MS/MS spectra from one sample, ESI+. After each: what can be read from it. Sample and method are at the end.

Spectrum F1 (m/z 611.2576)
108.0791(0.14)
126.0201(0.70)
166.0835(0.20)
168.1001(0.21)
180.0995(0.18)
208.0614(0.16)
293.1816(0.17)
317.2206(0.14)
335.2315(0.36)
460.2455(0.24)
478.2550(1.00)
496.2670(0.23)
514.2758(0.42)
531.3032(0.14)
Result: Ion formula probably C26H45N2O10S2+. The selected precursor is its M+2 isotope peak. Confidence 0.63. Observed at 331 s.

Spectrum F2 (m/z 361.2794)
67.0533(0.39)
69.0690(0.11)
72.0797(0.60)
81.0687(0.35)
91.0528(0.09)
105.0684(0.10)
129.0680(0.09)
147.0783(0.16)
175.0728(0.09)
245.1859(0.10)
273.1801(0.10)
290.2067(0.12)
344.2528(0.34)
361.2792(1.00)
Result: Losses from the precursor: NH3 to 344.2528. Small ions: 69.0690 C5H9+, 67.0533 C5H7+. Observed at 331 s.

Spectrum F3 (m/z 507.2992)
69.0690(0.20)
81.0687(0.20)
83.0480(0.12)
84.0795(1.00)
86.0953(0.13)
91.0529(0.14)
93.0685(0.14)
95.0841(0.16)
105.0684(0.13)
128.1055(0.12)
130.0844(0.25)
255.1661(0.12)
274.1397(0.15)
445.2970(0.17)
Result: Small ions: 69.0690 C5H9+. Observed at 331 s.

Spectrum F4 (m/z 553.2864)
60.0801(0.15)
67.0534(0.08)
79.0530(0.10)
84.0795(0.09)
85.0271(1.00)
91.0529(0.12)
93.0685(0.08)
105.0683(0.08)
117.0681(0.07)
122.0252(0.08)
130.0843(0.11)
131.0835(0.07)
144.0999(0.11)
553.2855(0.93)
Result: Small ions: 67.0534 C5H7+, 60.0801 C3H10N+. Observed at 332 s.

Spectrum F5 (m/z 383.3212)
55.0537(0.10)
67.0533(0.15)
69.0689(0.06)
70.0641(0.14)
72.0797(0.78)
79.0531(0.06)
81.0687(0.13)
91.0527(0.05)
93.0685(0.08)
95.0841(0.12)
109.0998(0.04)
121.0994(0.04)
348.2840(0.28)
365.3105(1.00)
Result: Losses from the precursor: H2O to 365.3105, H2O + NH3 to 348.2840. Small ions: 67.0533 C5H7+, 55.0537 C4H7+. Observed at 332 s.

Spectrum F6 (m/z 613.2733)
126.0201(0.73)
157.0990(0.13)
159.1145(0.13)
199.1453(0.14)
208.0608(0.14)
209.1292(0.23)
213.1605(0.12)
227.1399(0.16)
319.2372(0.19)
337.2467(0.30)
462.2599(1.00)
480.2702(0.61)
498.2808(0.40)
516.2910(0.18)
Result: Ion formula probably C26H47N2O10S2+. The selected precursor is its M+2 isotope peak. Observed at 332 s.

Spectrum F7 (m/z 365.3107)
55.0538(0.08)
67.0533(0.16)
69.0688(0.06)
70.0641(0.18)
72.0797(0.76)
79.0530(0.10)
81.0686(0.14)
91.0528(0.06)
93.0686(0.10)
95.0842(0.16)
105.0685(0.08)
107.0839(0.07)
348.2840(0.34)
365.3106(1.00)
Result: Losses from the precursor: NH3 to 348.2840. Small ions: 67.0533 C5H7+, 55.0538 C4H7+. Observed at 332 s.

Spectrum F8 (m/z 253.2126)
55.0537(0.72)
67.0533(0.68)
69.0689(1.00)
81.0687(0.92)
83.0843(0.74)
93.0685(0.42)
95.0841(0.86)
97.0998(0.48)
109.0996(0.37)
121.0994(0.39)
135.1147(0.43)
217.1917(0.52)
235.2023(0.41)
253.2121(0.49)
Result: Losses from the precursor: H2O to 235.2023, 2 H2O to 217.1917. Observed at 333 s.

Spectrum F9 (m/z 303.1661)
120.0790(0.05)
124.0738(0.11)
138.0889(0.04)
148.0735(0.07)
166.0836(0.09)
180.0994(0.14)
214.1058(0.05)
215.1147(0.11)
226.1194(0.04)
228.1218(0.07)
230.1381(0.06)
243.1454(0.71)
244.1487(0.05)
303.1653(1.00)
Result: Formula candidates: C12H23N4O5+, score 0.80. The first would be C12H22N4O5 as [M+H]+. Assuming C12H23N4O5+: fragment formulas: 243.1454 C10H19N4O3+, 230.1381 C11H20NO4+, 228.1218 C11H18NO4+. Losses from the precursor: C2H4O2 to 243.1454. Observed at 333 s.

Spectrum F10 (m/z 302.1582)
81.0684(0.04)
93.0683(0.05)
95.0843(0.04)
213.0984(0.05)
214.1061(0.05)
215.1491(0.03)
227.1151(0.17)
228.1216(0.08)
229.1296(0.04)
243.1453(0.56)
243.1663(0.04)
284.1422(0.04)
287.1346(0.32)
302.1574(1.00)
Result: Formula candidates: C14H24NO6+, score 0.12. Observed at 335 s.

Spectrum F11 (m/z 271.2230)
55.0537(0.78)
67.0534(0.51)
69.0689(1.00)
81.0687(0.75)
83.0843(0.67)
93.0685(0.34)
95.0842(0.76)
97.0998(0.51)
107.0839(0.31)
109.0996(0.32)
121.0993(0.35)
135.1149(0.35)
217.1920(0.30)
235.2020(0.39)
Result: Losses from the precursor: 2 H2O to 235.2020, 3 H2O to 217.1920. Small ions: 69.0689 C5H9+, 67.0534 C5H7+, 55.0537 C4H7+. Observed at 335 s.

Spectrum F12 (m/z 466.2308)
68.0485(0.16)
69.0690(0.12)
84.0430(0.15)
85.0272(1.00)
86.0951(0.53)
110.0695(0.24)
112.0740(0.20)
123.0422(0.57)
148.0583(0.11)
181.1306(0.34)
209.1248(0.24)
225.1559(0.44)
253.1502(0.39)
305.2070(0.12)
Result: Small ions: 69.0690 C5H9+, 68.0485 C4H6N+. Observed at 335 s.

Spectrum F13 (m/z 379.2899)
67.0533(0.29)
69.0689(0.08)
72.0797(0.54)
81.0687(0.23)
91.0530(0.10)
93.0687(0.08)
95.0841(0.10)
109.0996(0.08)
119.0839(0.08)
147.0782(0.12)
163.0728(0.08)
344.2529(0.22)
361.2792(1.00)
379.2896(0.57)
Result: Losses from the precursor: H2O to 361.2792, H2O + NH3 to 344.2529. Small ions: 67.0533 C5H7+. Observed at 335 s.

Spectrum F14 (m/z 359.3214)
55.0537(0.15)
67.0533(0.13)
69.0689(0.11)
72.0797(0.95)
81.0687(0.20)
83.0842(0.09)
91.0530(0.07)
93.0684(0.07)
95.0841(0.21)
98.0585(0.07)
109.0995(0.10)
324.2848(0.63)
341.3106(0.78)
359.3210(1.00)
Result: Losses from the precursor: H2O to 341.3106, H2O + NH3 to 324.2848. Small ions: 69.0689 C5H9+, 67.0533 C5H7+, 55.0537 C4H7+. Observed at 336 s.

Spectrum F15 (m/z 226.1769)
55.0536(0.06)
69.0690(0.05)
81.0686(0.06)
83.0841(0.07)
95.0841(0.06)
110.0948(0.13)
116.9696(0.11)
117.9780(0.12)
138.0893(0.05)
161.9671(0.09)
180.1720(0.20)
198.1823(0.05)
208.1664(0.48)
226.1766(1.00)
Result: Losses from the precursor: H2O to 208.1664, CO to 198.1823, CH2O2 to 180.1720. Observed at 336 s.

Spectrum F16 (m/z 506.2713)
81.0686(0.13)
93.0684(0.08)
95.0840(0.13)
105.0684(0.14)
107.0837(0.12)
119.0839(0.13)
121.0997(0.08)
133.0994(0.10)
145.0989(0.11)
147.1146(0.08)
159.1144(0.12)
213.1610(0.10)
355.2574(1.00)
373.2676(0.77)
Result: Unassigned. Observed at 338 s.

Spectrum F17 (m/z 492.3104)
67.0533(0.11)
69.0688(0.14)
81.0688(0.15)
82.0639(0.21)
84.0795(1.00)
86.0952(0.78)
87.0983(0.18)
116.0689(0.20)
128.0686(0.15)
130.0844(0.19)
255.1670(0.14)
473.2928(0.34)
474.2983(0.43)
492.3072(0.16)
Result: Losses from the precursor: H2O to 474.2983. Small ions: 67.0533 C5H7+. Observed at 339 s.

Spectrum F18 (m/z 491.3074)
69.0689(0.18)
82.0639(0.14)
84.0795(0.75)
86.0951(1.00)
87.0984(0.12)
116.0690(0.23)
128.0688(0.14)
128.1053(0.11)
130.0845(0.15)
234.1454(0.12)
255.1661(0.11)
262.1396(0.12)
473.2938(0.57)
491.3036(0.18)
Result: Small ions: 69.0689 C5H9+. Observed at 340 s.

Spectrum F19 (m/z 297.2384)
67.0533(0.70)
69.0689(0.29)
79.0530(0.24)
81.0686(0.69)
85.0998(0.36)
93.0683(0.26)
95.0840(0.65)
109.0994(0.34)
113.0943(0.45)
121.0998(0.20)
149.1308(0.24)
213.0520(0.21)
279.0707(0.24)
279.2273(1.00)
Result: Losses from the precursor: H2O to 279.2273. Small ions: 69.0689 C5H9+, 67.0533 C5H7+. Observed at 341 s.

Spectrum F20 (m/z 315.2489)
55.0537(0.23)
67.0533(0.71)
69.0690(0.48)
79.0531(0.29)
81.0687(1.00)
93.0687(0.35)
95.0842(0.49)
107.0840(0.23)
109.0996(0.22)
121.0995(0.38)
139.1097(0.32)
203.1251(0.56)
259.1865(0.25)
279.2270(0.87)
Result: Losses from the precursor: 2 H2O to 279.2270, C4H8 to 259.1865. Small ions: 69.0690 C5H9+, 67.0533 C5H7+, 55.0537 C4H7+. Observed at 341 s.

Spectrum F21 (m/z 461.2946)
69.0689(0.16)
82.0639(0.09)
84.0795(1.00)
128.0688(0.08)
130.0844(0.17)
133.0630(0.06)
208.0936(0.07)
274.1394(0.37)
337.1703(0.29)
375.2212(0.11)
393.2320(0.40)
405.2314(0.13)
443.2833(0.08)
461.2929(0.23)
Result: Losses from the precursor: C4H8 to 405.2314, C5H8 to 393.2320. Small ions: 69.0689 C5H9+. Observed at 342 s.

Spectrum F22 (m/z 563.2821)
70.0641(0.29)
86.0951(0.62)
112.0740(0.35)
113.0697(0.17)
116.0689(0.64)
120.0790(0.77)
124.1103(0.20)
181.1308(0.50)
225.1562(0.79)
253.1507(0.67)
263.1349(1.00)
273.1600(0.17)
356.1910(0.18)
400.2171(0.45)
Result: No confident match or formula. Observed at 342 s.

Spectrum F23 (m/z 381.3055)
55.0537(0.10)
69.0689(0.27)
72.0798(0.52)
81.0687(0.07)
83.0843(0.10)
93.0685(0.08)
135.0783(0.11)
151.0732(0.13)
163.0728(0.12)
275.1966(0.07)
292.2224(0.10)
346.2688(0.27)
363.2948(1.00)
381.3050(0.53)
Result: Losses from the precursor: H2O to 363.2948, H2O + NH3 to 346.2688. Small ions: 69.0689 C5H9+, 55.0537 C4H7+. Observed at 342 s.

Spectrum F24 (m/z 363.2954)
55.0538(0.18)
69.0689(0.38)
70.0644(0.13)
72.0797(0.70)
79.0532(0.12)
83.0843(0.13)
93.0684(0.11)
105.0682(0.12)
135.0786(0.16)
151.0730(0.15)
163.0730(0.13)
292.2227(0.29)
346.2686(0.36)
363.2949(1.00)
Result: Losses from the precursor: NH3 to 346.2686. Small ions: 70.0644 C4H8N+, 55.0538 C4H7+. Often a marker: 70.0644 (proline immonium); isomers are possible. Observed at 345 s.

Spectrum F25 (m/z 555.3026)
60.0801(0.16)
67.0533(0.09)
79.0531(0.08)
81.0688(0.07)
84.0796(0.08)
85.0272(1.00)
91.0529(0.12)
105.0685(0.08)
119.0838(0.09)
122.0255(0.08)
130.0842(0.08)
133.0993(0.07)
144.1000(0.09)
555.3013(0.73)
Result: Small ions: 67.0533 C5H7+, 60.0801 C3H10N+. Observed at 345 s.

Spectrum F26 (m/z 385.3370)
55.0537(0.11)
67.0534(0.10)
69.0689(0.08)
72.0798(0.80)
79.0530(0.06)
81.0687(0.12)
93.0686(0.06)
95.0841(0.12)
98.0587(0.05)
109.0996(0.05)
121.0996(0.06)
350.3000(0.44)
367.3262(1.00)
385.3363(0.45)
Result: Losses from the precursor: H2O to 367.3262, H2O + NH3 to 350.3000. Small ions: 69.0689 C5H9+, 67.0534 C5H7+, 55.0537 C4H7+. Observed at 347 s.

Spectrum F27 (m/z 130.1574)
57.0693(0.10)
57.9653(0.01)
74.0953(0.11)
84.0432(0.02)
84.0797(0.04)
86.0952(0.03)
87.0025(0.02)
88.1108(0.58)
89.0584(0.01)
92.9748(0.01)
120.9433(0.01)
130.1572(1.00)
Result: Losses from the precursor: C3H6 to 88.1108, C4H8 to 74.0953. Small ions: 57.0693 C4H9+. Observed at 347 s.

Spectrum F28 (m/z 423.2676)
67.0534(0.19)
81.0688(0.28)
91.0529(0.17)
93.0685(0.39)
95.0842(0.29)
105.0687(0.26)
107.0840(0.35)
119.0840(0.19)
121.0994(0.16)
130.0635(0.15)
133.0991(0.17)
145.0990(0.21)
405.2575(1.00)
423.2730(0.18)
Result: Losses from the precursor: H2O to 405.2575. Small ions: 67.0534 C5H7+. Observed at 347 s.

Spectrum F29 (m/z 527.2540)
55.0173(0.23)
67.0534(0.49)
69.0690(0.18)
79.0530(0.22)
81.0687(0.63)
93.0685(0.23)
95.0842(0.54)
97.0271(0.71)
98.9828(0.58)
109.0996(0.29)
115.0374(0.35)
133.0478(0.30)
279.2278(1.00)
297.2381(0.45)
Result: Small ions: 69.0690 C5H9+, 67.0534 C5H7+, 55.0173 C3H3O+. Observed at 347 s.

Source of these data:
Source: Mus musculus
Mass spectrometer: Q Exactive
Sample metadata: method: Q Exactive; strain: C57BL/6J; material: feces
Project: Hyperglycemic Gut Antibiotic Resilience
